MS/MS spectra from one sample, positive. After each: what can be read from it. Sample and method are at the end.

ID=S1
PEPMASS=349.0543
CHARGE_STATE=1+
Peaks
(63.9245,0.017);
(97.0292,0.111) C5H5O2+;
(117.0268,0.018);
(137.0459,1.000) C5H5N4O+;
(155.1964,0.023);
(240.0764,0.019);
(242.1413,0.021);
(244.8005,0.020);
(257.1559,0.022);
(286.3327,0.021);
(333.8497,0.021);
(346.3695,0.025)
-> Likely Inosine-5'-monophosphate, O=c1nc[nH]c2c1ncn2C1OC(COP(=O)(O)O)C(O)C1O or a close isomer (C10H13N4O8P, [M+H]+). Eluted at 3.4 min.
Candidates for C10H13N4O8P [M+H]+, with the chance of each: Inosine-5'-monophosphate, O=c1nc[nH]c2c1ncn2C1OC(COP(=O)(O)O)C(O)C1O 0.30 | Inosine 2'-phosphate, O=c1nc[nH]c2c1ncn2C1OC(CO)C(O)C1OP(=O)(O)O 0.04 | other 0.66

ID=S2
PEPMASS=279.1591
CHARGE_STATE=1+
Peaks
(55.0523,0.033);
(72.0048,0.035);
(76.0651,0.034);
(148.9352,0.042);
(149.0234,1.000) C8H5O3+ (loss of C8H18O);
(178.0354,0.036);
(196.8978,0.039);
(207.0215,0.044);
(208.0768,0.035);
(219.0585,0.051)
-> [M+H]+ of C16H22O4; a weak lead is Dibutyl phthalate, CCCCOC(=O)c1ccccc1C(=O)OCCCC or something close to it. Eluted at 3.4 min.
Candidates for C16H22O4 [M+H]+, with the chance of each: Dibutyl phthalate, CCCCOC(=O)c1ccccc1C(=O)OCCCC 0.52 | Diisobutyl phthalate, CC(C)COC(=O)c1ccccc1C(=O)OCC(C)C 0.06 | Octyl hydrogen phthalate, CCCCCCCCOC(=O)c1ccccc1C(=O)O 0.04 | other 0.38

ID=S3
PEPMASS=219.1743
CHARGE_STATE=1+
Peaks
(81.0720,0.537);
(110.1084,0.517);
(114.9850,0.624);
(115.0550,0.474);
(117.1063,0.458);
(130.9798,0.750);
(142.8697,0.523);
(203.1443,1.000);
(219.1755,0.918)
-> Ion formula probably C15H23O+. Eluted at 3.6 min.

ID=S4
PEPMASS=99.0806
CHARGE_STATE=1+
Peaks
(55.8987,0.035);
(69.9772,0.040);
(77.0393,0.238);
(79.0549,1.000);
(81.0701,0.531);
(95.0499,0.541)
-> Ion C6H11O+, likely [M+H]+ of C6H10O; structure open. Eluted at 3.6 min.

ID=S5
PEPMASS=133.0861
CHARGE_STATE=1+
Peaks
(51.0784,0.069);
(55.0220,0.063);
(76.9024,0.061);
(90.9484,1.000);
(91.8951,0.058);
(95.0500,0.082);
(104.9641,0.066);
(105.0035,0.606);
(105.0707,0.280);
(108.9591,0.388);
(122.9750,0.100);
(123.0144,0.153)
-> Ion C6H13O3+, likely [M+H]+ of C6H12O3; structure open. Much of the strong signal is not assigned to this ion. Eluted at 3.7 min.

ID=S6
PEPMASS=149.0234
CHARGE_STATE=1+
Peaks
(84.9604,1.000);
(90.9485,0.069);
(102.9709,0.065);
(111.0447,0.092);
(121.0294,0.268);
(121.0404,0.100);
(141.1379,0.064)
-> Likely inorganic or metal-containing ion. Eluted at 3.8 min.

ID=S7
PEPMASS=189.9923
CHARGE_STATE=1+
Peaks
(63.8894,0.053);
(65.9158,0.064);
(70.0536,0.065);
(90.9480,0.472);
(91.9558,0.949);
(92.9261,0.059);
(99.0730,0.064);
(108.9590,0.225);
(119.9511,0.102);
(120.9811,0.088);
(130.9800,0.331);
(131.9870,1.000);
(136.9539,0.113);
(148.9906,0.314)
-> Likely inorganic or metal-containing ion. Eluted at 3.8 min.

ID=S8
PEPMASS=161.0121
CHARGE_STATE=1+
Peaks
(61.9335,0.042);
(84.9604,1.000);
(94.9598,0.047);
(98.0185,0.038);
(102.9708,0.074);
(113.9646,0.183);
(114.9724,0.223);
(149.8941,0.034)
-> Likely inorganic or metal-containing ion. Eluted at 3.9 min.

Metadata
Instrument: Thermo Fusion
Material: metabolite standards
Run type: standard
Study: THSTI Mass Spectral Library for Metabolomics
Tags: metabolomics, standards
